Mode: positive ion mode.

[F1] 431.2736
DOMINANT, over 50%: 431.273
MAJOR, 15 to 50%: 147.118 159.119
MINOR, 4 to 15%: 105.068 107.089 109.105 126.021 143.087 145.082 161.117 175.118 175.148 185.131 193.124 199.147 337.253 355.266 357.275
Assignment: Mass differences fit C2H2O3 to 357.275. By mass alone: 147.118 C11H15+. Formula: undetermined. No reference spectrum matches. Elutes at 5.1 min.

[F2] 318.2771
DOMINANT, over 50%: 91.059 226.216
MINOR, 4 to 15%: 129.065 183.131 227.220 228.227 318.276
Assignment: The ion is C21H36NO+. A better scan would help confirm this. Much of the strong signal is not assigned to this ion. Elutes at 5.2 min.

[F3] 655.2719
DOMINANT, over 50%: 655.274 [C36H39N4O8+ (precursor)]
MINOR, 4 to 15%: 177.056 [C10H9O3+] 355.263 373.272
TRACE, up to 4%: 97.036 123.117 [C9H15+] 132.022 147.051 147.124 [C5H15N4O+] 151.076 [C9H11O2+] 175.145 [C8H19N2O2+] 179.059 287.106 353.235 356.270 364.316 406.190 653.413
Assignment: Tentative composition C36H39N4O8+. A better scan would help confirm this. Elutes at 5.4 min.

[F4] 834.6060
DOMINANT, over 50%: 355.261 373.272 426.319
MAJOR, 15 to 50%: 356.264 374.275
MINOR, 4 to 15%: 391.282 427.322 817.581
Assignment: The ion is C48H84NO10+. This ion alone may not settle the call. Elutes at 5.4 min.

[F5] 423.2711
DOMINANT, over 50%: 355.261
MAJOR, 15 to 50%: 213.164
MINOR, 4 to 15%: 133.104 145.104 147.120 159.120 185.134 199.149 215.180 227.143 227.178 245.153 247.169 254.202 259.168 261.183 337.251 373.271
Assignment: Tentative composition C24H39O6+. A better scan would help confirm this. Elutes at 5.4 min.

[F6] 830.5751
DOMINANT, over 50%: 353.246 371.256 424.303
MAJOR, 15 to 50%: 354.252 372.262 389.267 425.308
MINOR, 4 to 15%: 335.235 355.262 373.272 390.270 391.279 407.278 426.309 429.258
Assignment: The ion is C48H80NO10+. This ion alone may not settle the call. Elutes at 5.2 min.

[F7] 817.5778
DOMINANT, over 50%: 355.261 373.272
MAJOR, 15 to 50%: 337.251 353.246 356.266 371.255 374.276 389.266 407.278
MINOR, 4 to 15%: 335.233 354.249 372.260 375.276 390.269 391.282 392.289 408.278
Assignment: The ion is C48H81O10+. A better scan would help confirm this. Elutes at 5.3 min.

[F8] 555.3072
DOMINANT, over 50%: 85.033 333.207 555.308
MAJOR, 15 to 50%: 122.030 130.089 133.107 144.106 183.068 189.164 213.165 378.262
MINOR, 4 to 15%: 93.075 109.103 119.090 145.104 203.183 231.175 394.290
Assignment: Tentative composition C26H48N2NaO7S+. This ion alone may not settle the call. Elutes at 5.5 min.

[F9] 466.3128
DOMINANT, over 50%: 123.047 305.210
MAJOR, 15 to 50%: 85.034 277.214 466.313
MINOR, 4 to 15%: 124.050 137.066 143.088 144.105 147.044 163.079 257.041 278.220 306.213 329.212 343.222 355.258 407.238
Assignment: The ion is C26H44NO6+. Much of the strong signal is not assigned to this ion. Elutes at 5.4 min.

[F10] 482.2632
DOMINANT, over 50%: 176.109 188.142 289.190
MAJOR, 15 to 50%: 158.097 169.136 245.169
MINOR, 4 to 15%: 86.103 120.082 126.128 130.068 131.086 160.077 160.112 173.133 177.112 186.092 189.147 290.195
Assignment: By mass alone: 173.133 C13H17+, 160.112 C11H14N+, 158.097 C11H12N+, 131.086 C10H11+, 126.128 C8H16N+. Formula: undetermined. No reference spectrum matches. Elutes at 5.3 min.

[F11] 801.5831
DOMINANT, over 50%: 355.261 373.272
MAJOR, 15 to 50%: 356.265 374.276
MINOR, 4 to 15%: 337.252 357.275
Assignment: Tentative composition C48H81O9+. A better scan would help confirm this. Elutes at 5.5 min.

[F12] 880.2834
DOMINANT, over 50%: 177.055 [C10H9O3+]
MAJOR, 15 to 50%: 169.050 [C8H9O4+] 345.091 [C25H13O2+] 355.267 357.275 373.269
MINOR, 4 to 15%: 109.033 178.062 [C10H10O3+•] 229.074 285.073 289.094 [C12H17O8+] 303.092 [C9H19O11+] 355.228 [C23H31O3+] 358.285 391.286 [C24H39O4+] 473.314 474.389 557.164 [C28H29O12+]
Assignment: Tentatively COc1cc(C=CC(=O)OCC2OC(COC(C)=O)(OC3OC(COC(C)=O)C(OC(C)=O)C(O)C3OC(C)=O)C(OC(=O)C=Cc3ccc(O)c(OC)c3)C2O)ccc1O or a related isomer (C40H46O21, [M+NH4]+). Elutes at 5.3 min.
Candidates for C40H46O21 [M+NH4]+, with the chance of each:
COc1cc(C=CC(=O)OCC2OC(COC(C)=O)(OC3OC(COC(C)=O)C(OC(C)=O)C(O)C3OC(C)=O)C(OC(=O)C=Cc3ccc(O)c(OC)c3)C2O)ccc1O 37%
COc1cc(C=CC(=O)OCC2OC(COC(C)=O)(OC3OC(COC(C)=O)C(OC(C)=O)C(OC(C)=O)C3O)C(OC(=O)C=Cc3ccc(O)c(OC)c3)C2O)ccc1O 6%
COc1cc(C=CC(=O)OCC2OC(COC(C)=O)(OC3OC(COC(C)=O)C(O)C(OC(C)=O)C3OC(C)=O)C(OC(=O)C=Cc3ccc(O)c(OC)c3)C2O)ccc1O 5%
something else 52%

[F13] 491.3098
DOMINANT, over 50%: 255.170 [C13H23N2O3+]
MAJOR, 15 to 50%: 84.085 128.073 128.110 130.088 166.159 [C11H20N+] 183.186 [C11H23N2+] 210.151 [C12H20NO2+] 234.149 [C14H20NO2+] 235.148 [C18H19+] 256.164 327.192 [C16H27N2O5+] 360.211 [C25H28O2+•] 405.233 [C26H31NO3+•] 428.274 473.297
MINOR, 4 to 15%: 86.100 192.141
Assignment: Likely formula C27H42N2O6 ([M+H]+, ion C27H43N2O6+). Elutes at 5.1 min.

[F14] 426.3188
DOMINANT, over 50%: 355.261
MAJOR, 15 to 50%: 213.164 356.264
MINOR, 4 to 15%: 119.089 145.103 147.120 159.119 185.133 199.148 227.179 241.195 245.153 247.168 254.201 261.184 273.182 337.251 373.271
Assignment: The ion is C24H44NO5+. A better scan would help confirm this. Elutes at 5.4 min.

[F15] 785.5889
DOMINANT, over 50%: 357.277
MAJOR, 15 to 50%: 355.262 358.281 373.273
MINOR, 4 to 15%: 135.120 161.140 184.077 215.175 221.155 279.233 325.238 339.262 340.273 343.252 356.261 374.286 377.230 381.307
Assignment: The ion is C48H81O8+. A better scan would help confirm this. Elutes at 5.5 min.

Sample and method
Source: Mus musculus
Instrument: maXis 4G
Extract: methanol-water (7:3)
Treatment: taurocholic acid gavage
Material: colon
Dataset: Bile acids gavage experiment
